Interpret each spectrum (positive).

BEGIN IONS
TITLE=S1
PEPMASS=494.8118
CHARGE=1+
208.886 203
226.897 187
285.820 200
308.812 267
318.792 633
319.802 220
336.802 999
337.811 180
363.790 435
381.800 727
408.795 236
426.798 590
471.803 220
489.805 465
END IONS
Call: Reads as inorganic or metal-containing ion. Estimated probability 0.80. Eluted at 6.6 min.

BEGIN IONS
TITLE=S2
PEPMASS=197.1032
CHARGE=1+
85.077 343 C4H9N2+
97.077 275 C5H9N2+
100.076 275 C5H10NO+ (loss of C3H3N3O)
110.072 999 C5H8N3+ (loss of C3H5NO2)
111.092 365 C6H11N2+ (loss of C2H2N2O2)
112.087 690 C5H10N3+ (loss of C3H3NO2)
113.083 368 C4H9N4+ (loss of C4H4O2)
137.082 616 C6H9N4+ (loss of C2H4O2)
138.104 304 C7H12N3+ (loss of CHNO2)
151.098 966 C7H11N4+ (loss of CH2O2)
153.113 296 C7H13N4+ (loss of CO2)
155.093 524 C6H11N4O+ (loss of C2H2O)
179.093 618 C8H11N4O+ (loss of H2O)
197.106 296 C8H13N4O2+ precursor
END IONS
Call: Likely formula C8H12N4O2 ([M+H]+, ion C8H13N4O2+). Estimated probability 0.83. Eluted at 6.6 min.
Ranked candidates for C8H12N4O2 [M+H]+: 2-acetamido-3-(1H-imidazol-5-yl)propanamide, CC(=O)NC(Cc1cnc[nH]1)C(N)=O 9% | N-acetyl-2-amino-3-(1H-imidazol-5-yl)propanamide, CC(=O)NC(=O)C(N)Cc1cnc[nH]1 6% | CC(=N)NC(Cc1cnc[nH]1)C(=O)O (in silico) 3% | none of these 82%

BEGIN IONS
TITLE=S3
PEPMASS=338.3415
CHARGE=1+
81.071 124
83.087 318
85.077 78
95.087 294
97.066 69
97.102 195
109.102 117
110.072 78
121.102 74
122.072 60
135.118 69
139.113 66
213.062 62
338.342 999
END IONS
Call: Ion formula C22H44NO+; adduct and structure open. Eluted at 6.6 min.

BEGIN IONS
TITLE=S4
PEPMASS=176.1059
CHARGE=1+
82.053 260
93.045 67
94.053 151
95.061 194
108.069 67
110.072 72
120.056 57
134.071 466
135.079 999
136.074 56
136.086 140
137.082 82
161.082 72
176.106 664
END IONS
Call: Fragments with one fitting formula: 137.082 C6H9N4+, 134.071 C7H8N3+, 120.056 C6H6N3+, 110.072 C5H8N3+. No confident formula. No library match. Eluted at 6.6 min.

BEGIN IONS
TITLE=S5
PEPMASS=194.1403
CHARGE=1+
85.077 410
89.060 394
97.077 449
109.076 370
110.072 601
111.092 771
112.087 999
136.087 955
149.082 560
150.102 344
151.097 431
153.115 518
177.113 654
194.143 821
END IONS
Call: Losses from the precursor: NH3 to 177.113, C2H7N to 149.082. Tentative formulas, best first: C9H16N5+, score 0.71. The first would be C9H15N5 as [M+H]+. Under C9H16N5+: main product ions: 151.097 C7H11N4+, 150.102 C8H12N3+, 149.082 C7H9N4+, 136.087 C7H10N3+, 112.087 C5H10N3+, 111.092 C6H11N2+, 110.072 C5H8N3+, 109.076 C6H9N2+, 97.077 C5H9N2+, 85.077 C4H9N2+. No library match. Eluted at 6.6 min.

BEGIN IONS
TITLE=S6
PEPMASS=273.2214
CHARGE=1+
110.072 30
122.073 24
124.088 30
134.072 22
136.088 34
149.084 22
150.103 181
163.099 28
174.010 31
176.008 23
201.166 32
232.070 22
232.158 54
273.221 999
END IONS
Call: Tentative composition C19H29O+. A better scan would help confirm this. Eluted at 6.6 min.

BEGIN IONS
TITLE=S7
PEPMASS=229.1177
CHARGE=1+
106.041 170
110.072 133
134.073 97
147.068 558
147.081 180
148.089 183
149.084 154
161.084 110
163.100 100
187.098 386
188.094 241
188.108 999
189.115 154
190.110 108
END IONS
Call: Fragments with one fitting formula: 110.072 C5H8N3+, 106.041 C5H4N3+. No confident formula. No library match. Eluted at 6.6 min.

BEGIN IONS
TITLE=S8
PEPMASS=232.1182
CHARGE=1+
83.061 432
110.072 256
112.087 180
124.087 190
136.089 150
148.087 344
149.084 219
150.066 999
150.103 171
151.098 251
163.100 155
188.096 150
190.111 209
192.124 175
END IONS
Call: Fragments with one fitting formula: 150.103 C8H12N3+, 150.066 C7H8N3O+, 148.087 C8H10N3+, 124.087 C6H10N3+, 112.087 C5H10N3+, 110.072 C5H8N3+, 83.061 C4H7N2+. No confident formula. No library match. Eluted at 6.7 min.

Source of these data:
Listed for the study as a whole: Homo sapiens, environmental samples
Instrument: Orbitrap (Q-Exactive)
Study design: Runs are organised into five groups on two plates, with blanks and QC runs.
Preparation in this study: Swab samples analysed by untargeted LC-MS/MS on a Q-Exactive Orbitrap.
Material: swab
Repository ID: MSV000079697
